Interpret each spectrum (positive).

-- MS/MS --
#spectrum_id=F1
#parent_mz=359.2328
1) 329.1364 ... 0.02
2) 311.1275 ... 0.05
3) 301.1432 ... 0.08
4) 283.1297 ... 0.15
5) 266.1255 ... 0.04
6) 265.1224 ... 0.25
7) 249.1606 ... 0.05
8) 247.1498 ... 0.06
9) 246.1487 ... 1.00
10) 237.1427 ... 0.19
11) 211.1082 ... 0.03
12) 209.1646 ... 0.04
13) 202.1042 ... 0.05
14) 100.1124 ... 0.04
Formula candidates: C21H31N2O3+ 0.13. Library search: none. Elutes at 2.3 min.

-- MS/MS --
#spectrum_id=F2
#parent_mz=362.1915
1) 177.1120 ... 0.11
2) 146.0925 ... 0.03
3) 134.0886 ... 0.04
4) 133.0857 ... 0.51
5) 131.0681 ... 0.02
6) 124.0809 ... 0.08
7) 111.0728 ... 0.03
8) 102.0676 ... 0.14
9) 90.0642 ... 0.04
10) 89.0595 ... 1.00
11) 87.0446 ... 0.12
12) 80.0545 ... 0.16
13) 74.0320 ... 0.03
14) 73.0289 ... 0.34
Small ions: 133.0857 C6H13O3+, 89.0595 C4H9O2+, 73.0289 C3H5O2+. Often a marker: 133.0857 (polyethylene glycol unit), 89.0595 (polyethylene glycol unit); isomers are possible. No confident formula. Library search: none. Elutes at 3.8 min.

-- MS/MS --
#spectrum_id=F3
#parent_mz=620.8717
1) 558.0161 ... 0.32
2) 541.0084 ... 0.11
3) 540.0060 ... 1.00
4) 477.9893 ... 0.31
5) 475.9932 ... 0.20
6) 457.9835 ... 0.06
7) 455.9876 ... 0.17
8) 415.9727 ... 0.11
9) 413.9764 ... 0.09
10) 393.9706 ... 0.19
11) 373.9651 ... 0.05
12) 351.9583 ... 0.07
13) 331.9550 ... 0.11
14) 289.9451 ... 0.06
Reads as inorganic or metal-containing ion. Estimated probability 0.80. Elutes at 5.0 min.

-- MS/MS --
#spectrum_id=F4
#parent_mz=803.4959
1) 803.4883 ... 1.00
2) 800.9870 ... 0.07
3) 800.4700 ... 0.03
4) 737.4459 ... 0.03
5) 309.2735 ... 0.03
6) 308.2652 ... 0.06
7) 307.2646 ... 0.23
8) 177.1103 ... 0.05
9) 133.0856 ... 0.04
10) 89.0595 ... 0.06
Small ions: 133.0856 C6H13O3+, 89.0595 C4H9O2+. Often a marker: 133.0856 (polyethylene glycol unit), 89.0595 (polyethylene glycol unit); isomers are possible. No confident formula. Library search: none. Elutes at 6.6 min.

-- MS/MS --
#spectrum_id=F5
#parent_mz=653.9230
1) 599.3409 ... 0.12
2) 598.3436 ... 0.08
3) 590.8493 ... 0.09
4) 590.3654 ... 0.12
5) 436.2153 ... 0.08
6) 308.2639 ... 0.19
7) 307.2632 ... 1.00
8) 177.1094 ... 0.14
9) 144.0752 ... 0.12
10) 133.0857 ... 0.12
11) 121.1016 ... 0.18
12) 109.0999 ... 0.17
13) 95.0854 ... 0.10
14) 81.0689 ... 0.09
Small ions: 133.0857 C6H13O3+, 121.1016 C9H13+, 95.0854 C7H11+. No confident formula. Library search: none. Elutes at 6.8 min.

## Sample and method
Source given for the study: Marine Sediment
MS platform: impact
Material: marine reef sediment
Method: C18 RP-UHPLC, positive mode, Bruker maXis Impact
Extract: 50% methanol
Dataset: SEED Sediment Samples Dec 2018
